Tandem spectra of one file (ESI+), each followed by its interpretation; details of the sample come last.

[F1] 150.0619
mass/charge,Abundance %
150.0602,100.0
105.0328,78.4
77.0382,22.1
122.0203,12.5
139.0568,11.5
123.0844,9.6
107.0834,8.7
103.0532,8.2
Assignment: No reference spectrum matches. No confident formula. tR 76 s.

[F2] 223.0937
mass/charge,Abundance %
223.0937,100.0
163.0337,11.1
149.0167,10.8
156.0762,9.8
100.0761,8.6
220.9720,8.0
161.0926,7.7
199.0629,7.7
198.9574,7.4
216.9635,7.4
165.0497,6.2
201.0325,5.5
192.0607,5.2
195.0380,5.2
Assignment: Ion formula probably C10H16NaO4+. This scan alone may not settle the call. tR 85 s.

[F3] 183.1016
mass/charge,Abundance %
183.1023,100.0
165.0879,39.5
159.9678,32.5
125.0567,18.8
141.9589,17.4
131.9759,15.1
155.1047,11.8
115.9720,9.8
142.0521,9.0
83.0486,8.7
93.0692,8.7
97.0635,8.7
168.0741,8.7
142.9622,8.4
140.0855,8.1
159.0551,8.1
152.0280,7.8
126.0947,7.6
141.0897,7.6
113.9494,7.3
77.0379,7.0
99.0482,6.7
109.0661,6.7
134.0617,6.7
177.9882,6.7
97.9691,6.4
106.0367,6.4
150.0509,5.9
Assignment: Ion formula C10H15O3+; adduct and structure open. tR 88 s.

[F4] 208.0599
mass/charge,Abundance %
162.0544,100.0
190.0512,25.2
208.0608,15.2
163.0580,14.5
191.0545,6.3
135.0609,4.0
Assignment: Likely formula C10H9NO4 ([M+H]+, ion C10H10NO4+). This scan alone may not settle the call. tR 92 s.
Candidates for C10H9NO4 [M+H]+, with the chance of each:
  0.10 2-(6-hydroxy-2-oxo-1,3-dihydroindol-3-yl)acetic acid, O=C(O)CC1C(=O)Nc2cc(O)ccc21
  0.04 2-(5-hydroxy-2-oxo-1,3-dihydroindol-3-yl)acetic acid, O=C(O)CC1C(=O)Nc2ccc(O)cc21 (in silico)
  0.03 2-(7-hydroxy-2-oxo-1,3-dihydroindol-3-yl)acetic acid, O=C(O)CC1C(=O)Nc2c(O)cccc21
  0.83 other
Assigned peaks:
  162.0544 = C9H8NO2+ loss of CH2O2
  208.0608 = precursor

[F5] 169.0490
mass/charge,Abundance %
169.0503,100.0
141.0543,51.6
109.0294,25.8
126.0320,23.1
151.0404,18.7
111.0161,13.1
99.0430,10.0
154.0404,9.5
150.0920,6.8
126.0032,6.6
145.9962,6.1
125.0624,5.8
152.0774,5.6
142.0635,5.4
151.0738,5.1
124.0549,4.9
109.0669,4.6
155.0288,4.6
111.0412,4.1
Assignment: [M+H]+ of C8H8O4; a weak lead is 2,6-Dimethoxyquinone, COC1=CC(=O)C=C(OC)C1=O or something close to it. tR 95 s.

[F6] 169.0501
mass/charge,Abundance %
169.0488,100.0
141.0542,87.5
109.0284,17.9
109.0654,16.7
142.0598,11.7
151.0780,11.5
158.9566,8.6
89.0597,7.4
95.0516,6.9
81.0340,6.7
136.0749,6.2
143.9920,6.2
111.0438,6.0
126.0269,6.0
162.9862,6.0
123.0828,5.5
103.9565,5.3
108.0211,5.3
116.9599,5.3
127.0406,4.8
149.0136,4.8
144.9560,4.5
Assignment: Likely formula C8H8O4 ([M+H]+, ion C8H9O4+). tR 96 s.
Assigned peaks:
  81.0340 = C5H5O+ loss of C3H4O3
  109.0284 = C6H5O2+ loss of C2H4O2
  111.0438 = C6H7O2+ loss of C2H2O2
  141.0542 = C7H9O3+ loss of CO
  169.0488 = precursor

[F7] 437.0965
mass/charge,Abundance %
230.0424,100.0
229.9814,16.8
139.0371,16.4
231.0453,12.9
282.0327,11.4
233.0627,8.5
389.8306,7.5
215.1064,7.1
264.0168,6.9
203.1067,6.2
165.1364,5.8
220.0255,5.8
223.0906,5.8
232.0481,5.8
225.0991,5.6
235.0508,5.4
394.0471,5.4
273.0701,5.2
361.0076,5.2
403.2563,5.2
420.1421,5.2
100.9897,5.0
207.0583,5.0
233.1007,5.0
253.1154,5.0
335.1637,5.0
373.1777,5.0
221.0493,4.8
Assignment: Likely formula C10H9NO4 ([2M+Na]+, ion C20H18N2NaO8+). Another ion of the same compound would help confirm this. tR 97 s.
Assigned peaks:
  139.0371 = C5H8NaO3+
  203.1067 = C13H15O2+
  215.1064 = C14H15O2+
  225.0991 = C12H14N2NaO+
  230.0424 = C10H9NNaO4+
  282.0327 = C10H11NaO8+•

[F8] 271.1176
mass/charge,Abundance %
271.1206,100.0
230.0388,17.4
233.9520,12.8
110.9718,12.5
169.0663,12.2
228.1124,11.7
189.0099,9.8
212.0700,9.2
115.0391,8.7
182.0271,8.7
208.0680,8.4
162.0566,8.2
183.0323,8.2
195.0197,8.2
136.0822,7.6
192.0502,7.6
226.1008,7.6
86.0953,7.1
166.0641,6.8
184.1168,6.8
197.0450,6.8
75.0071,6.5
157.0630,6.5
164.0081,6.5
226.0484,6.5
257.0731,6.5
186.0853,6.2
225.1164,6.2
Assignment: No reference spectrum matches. No confident formula. Losses from the precursor: HNCO to 228.1124. Small ions: 115.0391 C5H7O3+, 75.0071 C2H3O3+. tR 98 s.

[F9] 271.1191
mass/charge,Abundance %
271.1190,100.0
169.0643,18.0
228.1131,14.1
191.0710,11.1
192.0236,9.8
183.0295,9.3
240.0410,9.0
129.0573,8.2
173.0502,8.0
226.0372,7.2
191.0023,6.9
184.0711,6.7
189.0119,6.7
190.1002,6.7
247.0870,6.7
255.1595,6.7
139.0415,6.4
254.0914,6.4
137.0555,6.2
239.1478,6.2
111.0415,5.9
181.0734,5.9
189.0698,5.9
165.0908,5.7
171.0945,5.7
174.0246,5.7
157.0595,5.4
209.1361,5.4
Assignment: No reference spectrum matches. No confident formula. Losses from the precursor: NH3 to 254.0914, HNCO to 228.1131. tR 98 s.

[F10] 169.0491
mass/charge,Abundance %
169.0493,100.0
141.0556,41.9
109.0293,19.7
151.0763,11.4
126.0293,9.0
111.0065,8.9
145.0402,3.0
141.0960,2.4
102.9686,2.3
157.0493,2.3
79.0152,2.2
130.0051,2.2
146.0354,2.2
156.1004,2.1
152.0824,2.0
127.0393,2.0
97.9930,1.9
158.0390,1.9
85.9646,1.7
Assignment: Ion formula C8H9O4+; adduct and structure open. This scan alone may not settle the call. tR 99 s.

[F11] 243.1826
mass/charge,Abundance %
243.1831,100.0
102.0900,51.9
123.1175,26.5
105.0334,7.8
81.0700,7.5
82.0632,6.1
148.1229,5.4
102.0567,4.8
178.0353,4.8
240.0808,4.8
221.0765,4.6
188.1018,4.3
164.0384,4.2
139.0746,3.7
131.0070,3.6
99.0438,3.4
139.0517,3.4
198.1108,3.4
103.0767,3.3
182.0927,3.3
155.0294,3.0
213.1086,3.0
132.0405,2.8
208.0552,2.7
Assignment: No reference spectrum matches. No confident formula. Small ions: 123.1175 C9H15+, 81.0700 C6H9+. tR 100 s.

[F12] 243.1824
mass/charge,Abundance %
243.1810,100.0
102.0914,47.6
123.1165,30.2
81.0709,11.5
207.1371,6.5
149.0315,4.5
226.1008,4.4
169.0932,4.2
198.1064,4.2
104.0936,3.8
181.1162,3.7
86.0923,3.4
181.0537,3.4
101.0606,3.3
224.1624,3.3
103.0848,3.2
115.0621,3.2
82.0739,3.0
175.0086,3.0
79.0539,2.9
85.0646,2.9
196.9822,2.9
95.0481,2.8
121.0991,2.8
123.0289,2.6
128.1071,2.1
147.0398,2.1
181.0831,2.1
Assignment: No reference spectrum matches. No confident formula. Small ions: 123.1165 C9H15+, 102.0914 C5H12NO+, 79.0539 C6H7+. tR 101 s.

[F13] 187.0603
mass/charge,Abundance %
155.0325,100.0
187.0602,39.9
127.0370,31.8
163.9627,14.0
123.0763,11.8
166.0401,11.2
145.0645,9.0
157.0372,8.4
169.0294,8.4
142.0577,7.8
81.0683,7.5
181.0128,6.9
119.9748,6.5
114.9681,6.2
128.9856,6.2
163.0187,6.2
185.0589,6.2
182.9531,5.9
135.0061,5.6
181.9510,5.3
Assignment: Ion formula C8H11O5+; adduct and structure open. This scan alone may not settle the call. tR 103 s.

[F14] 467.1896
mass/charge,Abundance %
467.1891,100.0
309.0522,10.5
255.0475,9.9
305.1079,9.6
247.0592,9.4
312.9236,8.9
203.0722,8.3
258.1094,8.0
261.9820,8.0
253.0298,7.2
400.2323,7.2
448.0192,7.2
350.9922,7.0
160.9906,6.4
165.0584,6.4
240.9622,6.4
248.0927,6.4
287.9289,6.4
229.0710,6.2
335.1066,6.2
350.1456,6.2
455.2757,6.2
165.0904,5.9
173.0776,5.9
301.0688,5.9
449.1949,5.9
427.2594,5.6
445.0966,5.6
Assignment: Ion formula probably C21H32NaO10+. This scan alone may not settle the call. tR 103 s.

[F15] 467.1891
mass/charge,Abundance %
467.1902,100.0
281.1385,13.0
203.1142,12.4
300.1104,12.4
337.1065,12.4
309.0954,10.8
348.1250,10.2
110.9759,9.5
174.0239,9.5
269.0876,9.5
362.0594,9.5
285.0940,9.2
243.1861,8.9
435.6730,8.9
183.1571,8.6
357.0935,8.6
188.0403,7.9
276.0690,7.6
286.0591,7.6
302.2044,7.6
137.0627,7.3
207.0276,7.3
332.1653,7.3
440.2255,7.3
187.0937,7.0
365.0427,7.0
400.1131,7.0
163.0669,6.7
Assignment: Ion formula probably C21H32NaO10+. This scan alone may not settle the call. tR 104 s.

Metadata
Species: Homo sapiens
Acquired on: maXis
Material: feces
Study: Danone fermentation study
